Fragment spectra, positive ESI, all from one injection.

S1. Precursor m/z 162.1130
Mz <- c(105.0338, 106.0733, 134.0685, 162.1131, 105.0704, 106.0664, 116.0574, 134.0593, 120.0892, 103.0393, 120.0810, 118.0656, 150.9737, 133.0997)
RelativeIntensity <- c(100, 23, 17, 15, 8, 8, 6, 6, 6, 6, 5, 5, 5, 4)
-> Tentative composition C7H16NO3+. Much of the strong signal is not assigned to this ion. RT 6.8 min.

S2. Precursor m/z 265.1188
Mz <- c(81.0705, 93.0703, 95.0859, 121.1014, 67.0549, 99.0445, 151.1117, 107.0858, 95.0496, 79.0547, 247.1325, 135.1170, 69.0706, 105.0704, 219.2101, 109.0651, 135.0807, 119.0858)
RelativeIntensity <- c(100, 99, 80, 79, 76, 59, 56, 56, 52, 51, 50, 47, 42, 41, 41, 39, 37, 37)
annotation <- c("C6H9+", "C7H9+", "C7H11+", NA, "C5H7+", "C5H7O2+", "C10H15O+", "C8H11+", "C6H7O+", "C6H7+", NA, "C10H15+", "C5H9+", "C8H9+", NA, "C7H9O+", "C9H11O+", "C9H11+")
-> Composition C13H17N2O4+; not identified further. This scan alone may not settle the call. (p = 0.93). RT 6.8 min.

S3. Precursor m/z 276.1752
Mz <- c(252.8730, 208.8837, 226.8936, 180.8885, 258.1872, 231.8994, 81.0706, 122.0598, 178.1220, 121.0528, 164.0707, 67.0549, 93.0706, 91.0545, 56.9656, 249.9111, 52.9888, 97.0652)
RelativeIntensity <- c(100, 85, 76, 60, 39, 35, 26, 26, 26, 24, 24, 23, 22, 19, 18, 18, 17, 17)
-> Composition C20H22N+; not identified further. This scan alone may not settle the call. RT 6.8 min.

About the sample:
Source given for the study: chemicals
Mass spectrometer: Q Exactive Plus
Setting: Glass surface
Dose: 10 uM
Material: carnitine
Time: 10080 min
Project: Swabbing Project Massive Documents data
Accession: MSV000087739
